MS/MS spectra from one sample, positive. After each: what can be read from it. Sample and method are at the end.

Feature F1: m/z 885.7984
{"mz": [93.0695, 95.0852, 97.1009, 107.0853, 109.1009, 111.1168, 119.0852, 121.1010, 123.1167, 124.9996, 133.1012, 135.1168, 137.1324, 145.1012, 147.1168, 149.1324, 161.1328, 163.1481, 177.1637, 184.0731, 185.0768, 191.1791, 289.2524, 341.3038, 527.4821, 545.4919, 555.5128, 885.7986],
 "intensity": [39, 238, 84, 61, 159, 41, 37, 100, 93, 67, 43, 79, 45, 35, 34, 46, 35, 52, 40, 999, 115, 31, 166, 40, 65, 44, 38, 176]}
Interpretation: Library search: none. Formula: undetermined. Fragments with one fitting formula: 163.1481 C12H19+, 135.1168 C10H15+, 123.1167 C9H15+, 121.1010 C9H13+, 109.1009 C8H13+, 107.0853 C8H11+, 97.1009 C7H13+, 95.0852 C7H11+. It comes off at 4291 s.

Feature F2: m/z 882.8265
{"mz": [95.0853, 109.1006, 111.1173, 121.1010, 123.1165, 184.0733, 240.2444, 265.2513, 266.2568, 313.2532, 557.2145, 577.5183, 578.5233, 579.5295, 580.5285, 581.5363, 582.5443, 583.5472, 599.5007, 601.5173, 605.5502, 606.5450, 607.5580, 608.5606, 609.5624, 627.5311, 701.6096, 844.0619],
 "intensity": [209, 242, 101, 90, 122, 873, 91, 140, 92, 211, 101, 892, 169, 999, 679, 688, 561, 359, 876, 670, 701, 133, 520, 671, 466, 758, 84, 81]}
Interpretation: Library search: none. Formula: undetermined. Fragments with one fitting formula: 123.1165 C9H15+, 121.1010 C9H13+, 111.1173 C8H15+, 109.1006 C8H13+, 95.0853 C7H11+. It comes off at 4317 s.

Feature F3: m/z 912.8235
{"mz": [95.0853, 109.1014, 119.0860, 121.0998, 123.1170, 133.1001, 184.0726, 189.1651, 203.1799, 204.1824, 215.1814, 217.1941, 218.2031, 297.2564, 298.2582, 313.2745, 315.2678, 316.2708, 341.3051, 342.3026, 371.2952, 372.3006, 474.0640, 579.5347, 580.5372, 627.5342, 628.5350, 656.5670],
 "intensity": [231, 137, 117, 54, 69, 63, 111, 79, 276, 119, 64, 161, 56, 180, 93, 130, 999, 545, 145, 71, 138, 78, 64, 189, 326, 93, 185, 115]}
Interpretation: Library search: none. Formula: undetermined. Fragments with one fitting formula: 123.1170 C9H15+, 119.0860 C9H11+, 109.1014 C8H13+, 95.0853 C7H11+. It comes off at 4305 s.

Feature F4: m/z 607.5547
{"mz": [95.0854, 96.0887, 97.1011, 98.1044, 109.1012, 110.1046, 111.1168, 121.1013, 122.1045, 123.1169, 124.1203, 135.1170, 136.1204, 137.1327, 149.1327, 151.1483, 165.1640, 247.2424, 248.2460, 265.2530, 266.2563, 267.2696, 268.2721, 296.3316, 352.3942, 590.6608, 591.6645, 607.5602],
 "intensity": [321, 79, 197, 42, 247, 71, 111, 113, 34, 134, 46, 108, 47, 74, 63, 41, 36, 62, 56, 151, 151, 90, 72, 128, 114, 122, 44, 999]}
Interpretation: Ion formula probably C39H73O4+. It comes off at 4319 s.

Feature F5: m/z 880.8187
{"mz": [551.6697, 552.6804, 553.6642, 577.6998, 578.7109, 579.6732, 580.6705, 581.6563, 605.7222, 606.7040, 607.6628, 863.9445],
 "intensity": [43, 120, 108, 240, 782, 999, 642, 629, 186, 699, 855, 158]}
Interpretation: Ion formula probably C55H108NO6+. What was isolated is the M+2 isotope of that ion. It comes off at 4309 s.

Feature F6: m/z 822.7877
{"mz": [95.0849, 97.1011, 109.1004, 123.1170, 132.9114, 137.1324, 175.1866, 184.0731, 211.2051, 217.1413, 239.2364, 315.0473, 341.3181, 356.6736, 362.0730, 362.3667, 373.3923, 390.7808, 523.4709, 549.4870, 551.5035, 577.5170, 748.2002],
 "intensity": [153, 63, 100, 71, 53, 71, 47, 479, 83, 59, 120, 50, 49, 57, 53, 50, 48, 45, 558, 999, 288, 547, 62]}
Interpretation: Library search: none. Formula: undetermined. Fragments with one fitting formula: 137.1324 C10H17+, 123.1170 C9H15+, 97.1011 C7H13+, 95.0849 C7H11+. It comes off at 4325 s.

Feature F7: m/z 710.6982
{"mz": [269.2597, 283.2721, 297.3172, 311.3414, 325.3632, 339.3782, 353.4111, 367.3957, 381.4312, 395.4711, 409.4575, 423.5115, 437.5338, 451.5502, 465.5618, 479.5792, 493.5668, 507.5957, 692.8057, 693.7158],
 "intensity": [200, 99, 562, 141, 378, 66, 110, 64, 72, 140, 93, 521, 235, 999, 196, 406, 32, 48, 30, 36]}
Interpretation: Ion formula probably C45H92NO4+. This scan alone may not settle the call. It comes off at 4287 s.

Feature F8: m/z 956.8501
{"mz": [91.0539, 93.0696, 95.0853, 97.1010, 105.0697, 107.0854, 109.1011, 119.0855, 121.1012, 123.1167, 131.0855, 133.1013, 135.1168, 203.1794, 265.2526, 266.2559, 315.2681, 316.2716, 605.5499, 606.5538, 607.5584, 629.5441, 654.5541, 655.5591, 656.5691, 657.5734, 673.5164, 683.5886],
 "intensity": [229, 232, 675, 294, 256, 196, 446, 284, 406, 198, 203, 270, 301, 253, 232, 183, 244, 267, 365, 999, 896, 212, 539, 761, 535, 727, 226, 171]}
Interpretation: Ion formula probably C61H112NO6+. What was isolated is the M+2 isotope of that ion. Estimated probability 0.78. It comes off at 4302 s.

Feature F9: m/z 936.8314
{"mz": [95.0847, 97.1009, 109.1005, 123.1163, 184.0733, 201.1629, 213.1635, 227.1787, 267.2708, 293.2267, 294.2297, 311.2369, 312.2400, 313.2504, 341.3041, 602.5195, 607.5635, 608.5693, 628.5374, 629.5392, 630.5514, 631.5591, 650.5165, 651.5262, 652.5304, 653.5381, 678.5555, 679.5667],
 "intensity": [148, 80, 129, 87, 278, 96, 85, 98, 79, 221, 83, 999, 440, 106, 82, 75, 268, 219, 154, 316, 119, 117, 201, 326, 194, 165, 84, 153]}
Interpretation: Ion formula probably C61H110NO5+. This scan alone may not settle the call. Estimated probability 0.72. It comes off at 4298 s.

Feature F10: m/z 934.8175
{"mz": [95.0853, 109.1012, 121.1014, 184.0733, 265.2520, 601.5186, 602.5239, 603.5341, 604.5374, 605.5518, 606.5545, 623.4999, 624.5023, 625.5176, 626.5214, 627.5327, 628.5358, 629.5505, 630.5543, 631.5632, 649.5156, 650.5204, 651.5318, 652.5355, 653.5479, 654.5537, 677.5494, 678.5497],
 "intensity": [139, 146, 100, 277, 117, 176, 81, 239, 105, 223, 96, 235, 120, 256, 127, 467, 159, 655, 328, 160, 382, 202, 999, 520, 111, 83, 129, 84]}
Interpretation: Ion formula probably C61H108NO5+. It comes off at 4288 s.

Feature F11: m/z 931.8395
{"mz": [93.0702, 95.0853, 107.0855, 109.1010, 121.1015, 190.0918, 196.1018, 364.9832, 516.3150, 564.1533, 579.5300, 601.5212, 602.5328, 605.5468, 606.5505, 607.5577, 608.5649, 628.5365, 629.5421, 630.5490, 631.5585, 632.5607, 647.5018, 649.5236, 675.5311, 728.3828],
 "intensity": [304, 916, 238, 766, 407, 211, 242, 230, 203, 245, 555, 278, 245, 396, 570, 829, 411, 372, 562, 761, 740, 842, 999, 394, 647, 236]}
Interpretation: Ion formula probably C58H111N2O6+. Another ion of the same compound would help confirm this. It comes off at 4295 s.

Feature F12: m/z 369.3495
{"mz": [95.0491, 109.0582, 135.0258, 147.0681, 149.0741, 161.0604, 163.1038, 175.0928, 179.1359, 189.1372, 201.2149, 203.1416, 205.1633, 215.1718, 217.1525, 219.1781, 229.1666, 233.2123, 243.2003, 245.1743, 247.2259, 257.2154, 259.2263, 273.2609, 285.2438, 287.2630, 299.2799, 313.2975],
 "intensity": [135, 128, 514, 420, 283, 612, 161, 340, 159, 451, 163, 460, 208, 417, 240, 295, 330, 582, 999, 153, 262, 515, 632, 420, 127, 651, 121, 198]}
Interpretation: The ion is C27H45+. This scan alone may not settle the call. Much of the strong signal is not assigned to this ion. It comes off at 4331 s.

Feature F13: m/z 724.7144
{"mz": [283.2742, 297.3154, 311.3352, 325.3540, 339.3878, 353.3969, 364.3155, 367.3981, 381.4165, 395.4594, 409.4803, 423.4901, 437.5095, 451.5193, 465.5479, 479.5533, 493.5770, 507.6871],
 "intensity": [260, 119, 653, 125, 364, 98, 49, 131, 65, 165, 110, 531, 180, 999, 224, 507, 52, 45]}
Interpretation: Ion formula probably C46H94NO4+. It comes off at 4310 s.

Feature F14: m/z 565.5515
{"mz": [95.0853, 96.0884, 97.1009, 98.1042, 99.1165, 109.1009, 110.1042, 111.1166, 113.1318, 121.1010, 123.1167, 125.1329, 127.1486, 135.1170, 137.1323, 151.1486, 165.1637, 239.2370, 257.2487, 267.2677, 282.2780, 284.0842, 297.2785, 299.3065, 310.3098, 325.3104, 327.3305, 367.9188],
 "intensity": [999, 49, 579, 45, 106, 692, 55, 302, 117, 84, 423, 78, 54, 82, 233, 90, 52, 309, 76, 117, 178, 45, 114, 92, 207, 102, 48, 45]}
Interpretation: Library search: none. Ranked ion formulas (unconfirmed): C37H73O3+ 0.43. Fragments with one fitting formula: 137.1323 C10H17+, 123.1167 C9H15+, 113.1318 C8H17+, 111.1166 C8H15+, 109.1009 C8H13+, 99.1165 C7H15+, 97.1009 C7H13+, 95.0853 C7H11+. It comes off at 4328 s.

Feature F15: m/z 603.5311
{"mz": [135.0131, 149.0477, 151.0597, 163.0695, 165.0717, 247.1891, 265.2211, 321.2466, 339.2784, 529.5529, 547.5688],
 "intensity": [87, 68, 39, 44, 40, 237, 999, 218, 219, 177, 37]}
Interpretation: The ion is C39H71O4+. This scan alone may not settle the call. Much of the strong signal is not assigned to this ion. It comes off at 4315 s.

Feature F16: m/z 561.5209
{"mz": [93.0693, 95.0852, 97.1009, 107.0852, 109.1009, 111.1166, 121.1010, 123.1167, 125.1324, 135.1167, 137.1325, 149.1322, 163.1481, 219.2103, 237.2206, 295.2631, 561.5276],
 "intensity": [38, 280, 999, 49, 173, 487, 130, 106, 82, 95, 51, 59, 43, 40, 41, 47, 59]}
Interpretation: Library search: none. Ranked ion formulas (unconfirmed): C37H69O3+ 0.87. Fragments with one fitting formula: 135.1167 C10H15+, 125.1324 C9H17+, 123.1167 C9H15+, 121.1010 C9H13+, 111.1166 C8H15+, 109.1009 C8H13+, 97.1009 C7H13+, 95.0852 C7H11+. It comes off at 4303 s.

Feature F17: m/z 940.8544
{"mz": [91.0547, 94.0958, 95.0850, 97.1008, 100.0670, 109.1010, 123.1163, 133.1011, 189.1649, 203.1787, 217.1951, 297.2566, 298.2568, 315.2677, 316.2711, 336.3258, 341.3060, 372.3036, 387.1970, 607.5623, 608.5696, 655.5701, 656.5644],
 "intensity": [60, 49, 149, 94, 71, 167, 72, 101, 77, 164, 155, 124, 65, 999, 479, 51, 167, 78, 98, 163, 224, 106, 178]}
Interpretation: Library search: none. Formula: undetermined. Fragments with one fitting formula: 133.1011 C10H13+, 123.1163 C9H15+, 109.1010 C8H13+, 97.1008 C7H13+, 95.0850 C7H11+, 91.0547 C7H7+. It comes off at 4341 s.

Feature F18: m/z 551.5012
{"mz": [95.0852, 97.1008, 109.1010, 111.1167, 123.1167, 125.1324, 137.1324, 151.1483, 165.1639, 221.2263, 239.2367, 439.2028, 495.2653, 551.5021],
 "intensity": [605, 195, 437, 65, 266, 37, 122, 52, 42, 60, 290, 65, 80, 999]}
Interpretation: The ion is C35H67O4+. Class: Glycerolipids. Estimated probability 1.00. It comes off at 4332 s.

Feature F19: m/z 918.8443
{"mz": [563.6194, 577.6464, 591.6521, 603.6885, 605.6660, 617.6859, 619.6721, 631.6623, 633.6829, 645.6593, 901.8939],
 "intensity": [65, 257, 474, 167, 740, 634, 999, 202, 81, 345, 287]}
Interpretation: The ion is C58H112NO6+. This scan alone may not settle the call. It comes off at 4332 s.

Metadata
Sample origin: Homo sapiens
Mass spectrometer: LTQ Orbitrap Velos
Preparation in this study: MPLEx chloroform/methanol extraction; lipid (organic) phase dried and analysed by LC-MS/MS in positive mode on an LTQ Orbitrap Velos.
Material: Calu-3 2B4 cells
Treatment: MERS-CoV delta35 mutant infection
Method: lipidomics, positive mode
Time: 7 hours
Data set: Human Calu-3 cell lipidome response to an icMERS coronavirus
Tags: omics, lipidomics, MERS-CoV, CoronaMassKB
